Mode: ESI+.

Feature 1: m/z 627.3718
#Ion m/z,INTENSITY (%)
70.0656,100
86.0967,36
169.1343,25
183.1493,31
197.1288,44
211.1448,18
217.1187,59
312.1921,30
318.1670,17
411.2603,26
Peaks explained: 217.1187 C9H17N2O4+, 197.1288 C10H17N2O2+, 86.0967 C5H12N+, 70.0656 C4H8N+. [M+H]+ of C29H50N6O9; a weak lead is CCC(C)C(NC(=O)C1CCCN1C(=O)C(N)C(C)C)C(=O)NC(C(=O)N1CCCC1C(=O)NC(C(=O)O)C(C)O)C(C)O or something close to it. Likely class: Polypeptides. Elutes at 2.4 min.
Structure candidates for C29H50N6O9 [M+H]+, most likely first: CCC(C)C(NC(=O)C1CCCN1C(=O)C(N)C(C)C)C(=O)NC(C(=O)N1CCCC1C(=O)NC(C(=O)O)C(C)O)C(C)O: 0.12; CC(C)CC(NC(=O)C1CCCN1C(=O)C(N)C(C)C)C(=O)NC(C(=O)N1CCCC1C(=O)NC(C(=O)O)C(C)O)C(C)O (in silico): 0.03; none of these: 0.85

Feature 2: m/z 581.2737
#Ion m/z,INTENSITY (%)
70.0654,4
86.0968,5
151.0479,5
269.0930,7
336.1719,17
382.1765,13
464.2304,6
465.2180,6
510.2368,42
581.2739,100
[M+Na]+ of C24H42N6O7S; a weak lead is CCC(C)C(NC(=O)C1CCCN1C(=O)C(N)CCSC)C(=O)NC(CCC(N)=O)C(=O)NC(C)C(=O)O or something close to it. Another ion of the same compound would help confirm this. Elutes at 2.5 min.

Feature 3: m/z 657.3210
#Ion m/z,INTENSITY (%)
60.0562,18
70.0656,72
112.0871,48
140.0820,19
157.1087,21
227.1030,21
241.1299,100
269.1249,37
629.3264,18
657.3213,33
Neutral losses: CO to 629.3264. By mass alone: 157.1087 C6H13N4O+, 112.0871 C5H10N3+, 70.0656 C4H8N+. Elutes at 2.5 min.

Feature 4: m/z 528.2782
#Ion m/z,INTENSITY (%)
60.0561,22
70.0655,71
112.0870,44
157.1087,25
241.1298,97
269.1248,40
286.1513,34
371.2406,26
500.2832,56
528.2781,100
Neutral losses: CO to 500.2832. Assigned ions: 500.2832 C21H38N7O7+, 241.1298 C10H17N4O3+, 70.0655 C4H8N+. Tentative composition C22H38N7O8+. Elutes at 2.6 min.

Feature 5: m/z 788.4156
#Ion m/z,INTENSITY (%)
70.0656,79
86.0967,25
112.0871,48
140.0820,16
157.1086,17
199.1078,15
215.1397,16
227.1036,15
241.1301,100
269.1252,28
Fragments: 269.1252 C11H17N4O4+, 241.1301 C10H17N4O3+, 157.1086 C6H13N4O+, 112.0871 C5H10N3+, 86.0967 C5H12N+, 70.0656 C4H8N+. C33H58N9O13+; most likely C33H57N9O13 as [M+H]+. No structure assigned. Likely class: Polypeptides. Elutes at 2.6 min.

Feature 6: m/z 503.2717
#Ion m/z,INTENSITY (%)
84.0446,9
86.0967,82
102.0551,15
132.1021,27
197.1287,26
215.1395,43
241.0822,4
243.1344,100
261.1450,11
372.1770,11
Peaks explained: 243.1344 C11H19N2O4+, 215.1395 C10H19N2O3+, 132.1021 C6H14NO2+, 86.0967 C5H12N+. [M+H]+ of C22H38N4O9; a weak lead is CC(C)CC(N)C(=O)NC(CCC(=O)O)C(=O)NC(CCC(=O)O)C(=O)NC(CC(C)C)C(=O)O or something close to it. Likely class: Polypeptides. Elutes at 2.6 min.
Structure candidates for C22H38N4O9 [M+H]+, most likely first: CC(C)CC(N)C(=O)NC(CCC(=O)O)C(=O)NC(CCC(=O)O)C(=O)NC(CC(C)C)C(=O)O: 0.34; none of these: 0.66

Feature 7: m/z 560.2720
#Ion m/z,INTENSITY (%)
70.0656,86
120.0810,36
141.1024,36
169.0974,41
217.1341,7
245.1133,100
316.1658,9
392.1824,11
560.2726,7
Peaks explained: 245.1133 C10H17N2O5+, 169.0974 C8H13N2O2+, 70.0656 C4H8N+. Likely CC(N)C(=O)N1CCCC1C(=O)NC(Cc1ccccc1)C(=O)N1CCCC1C(=O)NC(CCC(=O)O)C(=O)O or a close isomer (C27H37N5O8, [M+H]+). Likely class: Polypeptides. Elutes at 2.6 min.
Structure candidates for C27H37N5O8 [M+H]+, most likely first: CC(N)C(=O)N1CCCC1C(=O)NC(Cc1ccccc1)C(=O)N1CCCC1C(=O)NC(CCC(=O)O)C(=O)O: 0.75; none of these: 0.25

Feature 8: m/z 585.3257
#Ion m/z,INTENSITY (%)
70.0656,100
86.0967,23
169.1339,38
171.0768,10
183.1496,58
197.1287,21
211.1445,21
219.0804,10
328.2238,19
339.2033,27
Fragments: 183.1496 C10H19N2O+, 169.1339 C9H17N2O+, 70.0656 C4H8N+. [M+H]+ of C26H44N6O9; a weak lead is CC(C)CC(NC(=O)C(NC(=O)C1CCCN1C(=O)C(CCC(=O)O)NC(=O)C(N)CCC(N)=O)C(C)C)C(=O)O or something close to it. Elutes at 2.7 min.
Structure candidates for C26H44N6O9 [M+H]+, most likely first: CC(C)CC(NC(=O)C(NC(=O)C1CCCN1C(=O)C(CCC(=O)O)NC(=O)C(N)CCC(N)=O)C(C)C)C(=O)O: 0.10; none of these: 0.90

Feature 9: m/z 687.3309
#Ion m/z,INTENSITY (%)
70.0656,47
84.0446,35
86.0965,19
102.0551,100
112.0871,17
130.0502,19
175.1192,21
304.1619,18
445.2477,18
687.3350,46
By mass alone: 102.0551 C4H8NO2+, 84.0446 C4H6NO+, 70.0656 C4H8N+. Elutes at 2.7 min.

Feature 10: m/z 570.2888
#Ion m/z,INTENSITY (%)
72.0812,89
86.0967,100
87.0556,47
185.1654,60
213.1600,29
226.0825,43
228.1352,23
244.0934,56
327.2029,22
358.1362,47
Peaks explained: 244.0934 C9H14N3O5+, 185.1654 C10H21N2O+, 86.0967 C5H12N+, 72.0812 C4H10N+. C24H40N7O9+; most likely C24H39N7O9 as [M+H]+. No structure assigned. Elutes at 2.7 min.

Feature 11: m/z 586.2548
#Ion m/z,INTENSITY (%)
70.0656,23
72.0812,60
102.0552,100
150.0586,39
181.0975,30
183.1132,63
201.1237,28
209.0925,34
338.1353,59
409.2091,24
Peaks explained: 338.1353 C15H20N3O6+, 183.1132 C9H15N2O2+, 102.0552 C4H8NO2+, 72.0812 C4H10N+. Tentative composition C25H40N5O9S+. Elutes at 2.8 min.
Structure candidates for C25H39N5O9S [M+H]+, most likely first: CSCCC(NC(=O)C(NC(=O)C(CCC(=O)O)NC(=O)C1CCCN1C(=O)C1CCC(=O)N1)C(C)C)C(=O)O (in silico): 0.10; none of these: 0.90

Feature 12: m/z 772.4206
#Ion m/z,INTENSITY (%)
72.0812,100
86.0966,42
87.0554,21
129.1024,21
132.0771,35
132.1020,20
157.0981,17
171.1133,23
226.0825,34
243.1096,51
C33H58N9O12+; most likely C33H57N9O12 as [M+H]+. No structure assigned. This scan alone may not settle the call. Elutes at 2.9 min.

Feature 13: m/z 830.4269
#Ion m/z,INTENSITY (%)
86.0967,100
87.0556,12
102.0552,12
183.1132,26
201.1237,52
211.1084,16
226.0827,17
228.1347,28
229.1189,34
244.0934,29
Fragments: 244.0934 C9H14N3O5+, 229.1189 C10H17N2O4+, 228.1347 C10H18N3O3+, 201.1237 C9H17N2O3+, 183.1132 C9H15N2O2+, 86.0967 C5H12N+. C35H60N9O14+; most likely C35H59N9O14 as [M+H]+. No structure assigned. Elutes at 2.9 min.

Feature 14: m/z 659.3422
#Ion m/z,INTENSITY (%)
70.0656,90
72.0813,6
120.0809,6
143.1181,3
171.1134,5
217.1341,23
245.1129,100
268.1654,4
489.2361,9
Assigned ions: 489.2361 C24H33N4O7+, 245.1129 C10H17N2O5+, 217.1341 C13H17N2O+, 70.0656 C4H8N+. Likely CC(NC(=O)C(N)C(C)C)C(=O)N1CCCC1C(=O)NC(Cc1ccccc1)C(=O)N1CCCC1C(=O)NC(CCC(=O)O)C(=O)O or a close isomer (C32H46N6O9, [M+H]+). Likely class: Carboxylic acids and derivatives. Elutes at 2.9 min.
Structure candidates for C32H46N6O9 [M+H]+, most likely first: CC(NC(=O)C(N)C(C)C)C(=O)N1CCCC1C(=O)NC(Cc1ccccc1)C(=O)N1CCCC1C(=O)NC(CCC(=O)O)C(=O)O: 0.74; none of these: 0.26

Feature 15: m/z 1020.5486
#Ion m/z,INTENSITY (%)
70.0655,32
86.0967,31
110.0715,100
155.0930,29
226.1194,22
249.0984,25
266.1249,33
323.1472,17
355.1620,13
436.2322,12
Peaks explained: 266.1249 C11H16N5O3+, 110.0715 C5H8N3+. C45H74N13O14+; most likely C45H73N13O14 as [M+H]+. No structure assigned. Elutes at 3.0 min.

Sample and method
Source given for the study: Bacteria
Mass spectrometer: Q Exactive
Sample: treatment: iron added; strain: JB232
Data set: Cheese culture extracts 20190516
